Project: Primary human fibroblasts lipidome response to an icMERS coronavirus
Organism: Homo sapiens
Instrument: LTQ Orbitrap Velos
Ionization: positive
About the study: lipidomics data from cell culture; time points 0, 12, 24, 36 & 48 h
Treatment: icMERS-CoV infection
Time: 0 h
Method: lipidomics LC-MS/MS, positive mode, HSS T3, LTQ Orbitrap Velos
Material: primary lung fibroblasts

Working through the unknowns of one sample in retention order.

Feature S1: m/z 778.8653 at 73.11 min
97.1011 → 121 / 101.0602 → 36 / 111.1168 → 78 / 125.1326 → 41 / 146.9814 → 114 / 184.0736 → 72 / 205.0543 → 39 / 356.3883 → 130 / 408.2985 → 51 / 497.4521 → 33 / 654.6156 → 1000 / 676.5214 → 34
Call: Small ions: 111.1168 C8H15+, 97.1011 C7H13+.

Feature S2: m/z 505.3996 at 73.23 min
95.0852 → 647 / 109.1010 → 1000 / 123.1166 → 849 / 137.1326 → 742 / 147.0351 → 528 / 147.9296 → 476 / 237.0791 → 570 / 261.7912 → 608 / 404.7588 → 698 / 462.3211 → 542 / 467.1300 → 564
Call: Ion formula probably C30H53N2O4+.

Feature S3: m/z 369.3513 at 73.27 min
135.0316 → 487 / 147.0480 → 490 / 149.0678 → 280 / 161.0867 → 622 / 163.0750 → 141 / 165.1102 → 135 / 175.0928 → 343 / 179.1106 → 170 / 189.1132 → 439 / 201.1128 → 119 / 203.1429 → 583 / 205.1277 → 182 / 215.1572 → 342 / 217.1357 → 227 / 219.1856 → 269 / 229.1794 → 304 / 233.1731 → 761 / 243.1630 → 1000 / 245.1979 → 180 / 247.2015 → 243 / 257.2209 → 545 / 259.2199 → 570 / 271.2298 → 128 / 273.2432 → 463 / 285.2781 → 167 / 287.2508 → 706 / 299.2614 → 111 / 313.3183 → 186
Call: Ion formula C27H45+; adduct and structure open. This scan alone may not settle the call. Much of the strong signal is not assigned to this ion.

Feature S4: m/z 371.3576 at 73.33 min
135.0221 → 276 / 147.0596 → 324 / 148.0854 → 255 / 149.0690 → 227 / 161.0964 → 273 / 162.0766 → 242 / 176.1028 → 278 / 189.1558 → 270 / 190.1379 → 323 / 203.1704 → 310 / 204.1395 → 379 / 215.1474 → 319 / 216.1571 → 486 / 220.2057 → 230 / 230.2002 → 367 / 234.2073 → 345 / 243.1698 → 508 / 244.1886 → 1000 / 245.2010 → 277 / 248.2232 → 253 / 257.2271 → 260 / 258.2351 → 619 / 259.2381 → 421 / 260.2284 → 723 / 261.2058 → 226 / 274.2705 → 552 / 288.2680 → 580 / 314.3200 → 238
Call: Ion formula probably C27H45+. What was isolated is the M+2 isotope of that ion.

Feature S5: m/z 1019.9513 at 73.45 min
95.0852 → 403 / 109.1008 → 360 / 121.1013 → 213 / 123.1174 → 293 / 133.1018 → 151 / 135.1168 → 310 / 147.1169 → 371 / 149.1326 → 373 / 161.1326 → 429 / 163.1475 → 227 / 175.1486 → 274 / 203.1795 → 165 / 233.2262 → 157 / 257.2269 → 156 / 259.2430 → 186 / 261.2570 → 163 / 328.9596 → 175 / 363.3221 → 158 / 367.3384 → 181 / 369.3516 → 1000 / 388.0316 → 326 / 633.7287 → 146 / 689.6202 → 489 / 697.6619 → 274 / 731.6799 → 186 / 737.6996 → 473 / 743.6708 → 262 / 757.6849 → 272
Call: Ion formula probably C72H123O2+.
Peak formulas, by exact mass: 757.6849: C53H89O2+; 743.6708: C52H87O2+; 737.6996: C54H89+; 697.6619: C51H85+; 689.6202: C48H81O2+; 633.7287: C45H93+; 369.3516: C27H45+; 261.2570: C19H33+; 259.2430: C19H31+; 257.2269: C19H29+; 233.2262: C17H29+; 203.1795: C15H23+; 175.1486: C13H19+; 163.1475: C12H19+; 161.1326: C12H17+; 149.1326: C11H17+; 147.1169: C11H15+; 135.1168: C10H15+; 133.1018: C10H13+; 123.1174: C9H15+; 121.1013: C9H13+; 109.1008: C8H13+; 95.0852: C7H11+
Chance of each structure for C72H122O2 [M+H]+: CC(C)CCCC(C)C1CCC2C3CC=C4CC(CCCCCCCCC=CCCCCCCCC(=O)OC5CCC6(C)C(=CCC7C6CCC6(C)C(C(C)CCCC(C)C)CCC76)C5)CCC4(C)C3CCC12C: 21%; none of these: 79%

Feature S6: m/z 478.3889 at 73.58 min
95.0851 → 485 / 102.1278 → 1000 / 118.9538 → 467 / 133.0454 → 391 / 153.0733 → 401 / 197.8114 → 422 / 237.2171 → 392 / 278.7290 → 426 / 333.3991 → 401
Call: Ion formula probably C29H52NO4+.

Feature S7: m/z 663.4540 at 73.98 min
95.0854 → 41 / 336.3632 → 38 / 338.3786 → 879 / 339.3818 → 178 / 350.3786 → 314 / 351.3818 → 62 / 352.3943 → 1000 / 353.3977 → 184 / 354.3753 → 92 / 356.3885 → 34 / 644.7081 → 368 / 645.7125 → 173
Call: Ion formula C42H64O4P+; adduct and structure open. This scan alone may not settle the call.

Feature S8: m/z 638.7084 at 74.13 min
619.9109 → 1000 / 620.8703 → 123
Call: Likely inorganic or metal-containing ion. This scan alone may not settle the call.

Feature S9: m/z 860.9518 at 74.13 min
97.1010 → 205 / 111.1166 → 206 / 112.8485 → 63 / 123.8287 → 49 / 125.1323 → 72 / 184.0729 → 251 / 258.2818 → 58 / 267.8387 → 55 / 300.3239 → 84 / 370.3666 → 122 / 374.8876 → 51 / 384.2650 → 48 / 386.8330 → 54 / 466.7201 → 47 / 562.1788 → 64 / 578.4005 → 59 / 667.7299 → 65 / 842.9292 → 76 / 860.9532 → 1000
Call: Small ions: 125.1323 C9H17+, 111.1166 C8H15+, 97.1010 C7H13+.

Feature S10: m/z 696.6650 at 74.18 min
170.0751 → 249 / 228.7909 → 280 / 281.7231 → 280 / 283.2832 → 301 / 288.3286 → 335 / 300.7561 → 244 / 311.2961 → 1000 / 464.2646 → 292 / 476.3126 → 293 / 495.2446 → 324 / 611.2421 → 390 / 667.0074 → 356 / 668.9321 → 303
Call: Ion formula probably C47H86NO2+.

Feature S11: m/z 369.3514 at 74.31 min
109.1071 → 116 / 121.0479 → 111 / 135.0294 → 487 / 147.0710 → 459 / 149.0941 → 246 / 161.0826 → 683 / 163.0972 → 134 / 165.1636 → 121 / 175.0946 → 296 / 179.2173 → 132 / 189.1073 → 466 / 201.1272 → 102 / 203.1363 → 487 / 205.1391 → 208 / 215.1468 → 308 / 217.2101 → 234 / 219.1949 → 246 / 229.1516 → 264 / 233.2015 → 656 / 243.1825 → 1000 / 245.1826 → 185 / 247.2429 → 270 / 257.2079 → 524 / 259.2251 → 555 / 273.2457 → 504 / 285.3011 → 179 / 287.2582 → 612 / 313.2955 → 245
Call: Ion formula C27H45+; adduct and structure open. This scan alone may not settle the call. Much of the strong signal is not assigned to this ion.

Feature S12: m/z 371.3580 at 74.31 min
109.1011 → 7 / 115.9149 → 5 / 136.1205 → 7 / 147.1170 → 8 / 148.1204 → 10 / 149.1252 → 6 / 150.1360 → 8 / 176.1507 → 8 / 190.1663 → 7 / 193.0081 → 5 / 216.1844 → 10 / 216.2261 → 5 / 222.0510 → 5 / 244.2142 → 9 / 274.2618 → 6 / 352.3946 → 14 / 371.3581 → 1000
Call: Ion formula probably C27H45+. What was isolated is the M+2 isotope of that ion.

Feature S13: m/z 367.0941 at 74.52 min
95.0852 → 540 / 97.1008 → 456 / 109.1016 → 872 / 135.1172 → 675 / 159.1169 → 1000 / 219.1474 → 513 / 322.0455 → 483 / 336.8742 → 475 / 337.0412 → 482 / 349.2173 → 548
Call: Ion formula probably C19H20KO5+.
Peak formulas, by exact mass: 159.1169: C12H15+; 135.1172: C10H15+; 109.1016: C8H13+; 97.1008: C7H13+; 95.0852: C7H11+

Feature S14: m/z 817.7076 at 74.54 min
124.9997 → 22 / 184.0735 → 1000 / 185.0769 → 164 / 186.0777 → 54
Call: Tentatively the lipid SM 42:1;O2 (C47H95N2O6P, [M+H]+). What was isolated is the M+2 isotope of that ion.

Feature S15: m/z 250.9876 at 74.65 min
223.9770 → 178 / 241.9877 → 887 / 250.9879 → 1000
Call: Likely inorganic or metal-containing ion.

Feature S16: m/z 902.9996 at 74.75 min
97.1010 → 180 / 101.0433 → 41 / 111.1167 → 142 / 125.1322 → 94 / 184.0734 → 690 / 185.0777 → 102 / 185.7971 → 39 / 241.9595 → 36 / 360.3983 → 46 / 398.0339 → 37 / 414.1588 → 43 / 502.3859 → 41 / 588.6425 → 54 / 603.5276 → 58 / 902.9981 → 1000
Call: Small ions: 125.1322 C9H17+, 111.1167 C8H15+, 97.1010 C7H13+.

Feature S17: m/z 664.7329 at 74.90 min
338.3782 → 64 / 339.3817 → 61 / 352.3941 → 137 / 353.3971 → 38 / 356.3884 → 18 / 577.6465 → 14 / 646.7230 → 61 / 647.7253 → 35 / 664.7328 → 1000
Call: Ion formula probably C45H94NO+.
Peak formulas, by exact mass: 664.7328: precursor; 646.7230: C45H92N+ loss of H2O; 356.3884: C23H50NO+; 352.3941: C24H50N+; 338.3782: C23H48N+

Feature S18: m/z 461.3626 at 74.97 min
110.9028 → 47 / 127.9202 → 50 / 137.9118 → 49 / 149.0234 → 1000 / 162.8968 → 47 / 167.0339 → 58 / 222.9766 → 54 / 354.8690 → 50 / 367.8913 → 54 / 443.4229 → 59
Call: Ion formula probably C29H49O4+. Class: Benzene and substituted derivatives.
Peak formulas, by exact mass: 167.0339: C8H7O4+; 149.0234: C8H5O3+
Chance of each structure for C29H48O4 [M+H]+: 1-O-decyl 2-O-undecyl benzene-1,2-dicarboxylate, CCCCCCCCCCCOC(=O)c1ccccc1C(=O)OCCCCCCCCCC: 20%; 1-O-decyl 2-O-(9-methyldecyl) benzene-1,2-dicarboxylate, CCCCCCCCCCOC(=O)c1ccccc1C(=O)OCCCCCCCCC(C)C: 8%; 2-O-heptan-2-yl 1-O-tetradecyl benzene-1,2-dicarboxylate, CCCCCCCCCCCCCCOC(=O)c1ccccc1C(=O)OC(C)CCCCC: 6%; 1-O-octyl 2-O-tridecyl benzene-1,2-dicarboxylate, CCCCCCCCCCCCCOC(=O)c1ccccc1C(=O)OCCCCCCCC: 5%; CCCCCCCCCCCCCOC(=O)c1ccccc1C(=O)OC(C)CCCC(C)C: 4%; none of these: 57%

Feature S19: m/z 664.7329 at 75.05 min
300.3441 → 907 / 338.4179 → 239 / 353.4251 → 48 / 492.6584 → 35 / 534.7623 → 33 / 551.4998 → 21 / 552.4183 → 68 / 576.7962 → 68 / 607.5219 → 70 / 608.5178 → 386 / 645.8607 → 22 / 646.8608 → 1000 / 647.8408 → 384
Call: Likely inorganic or metal-containing ion.
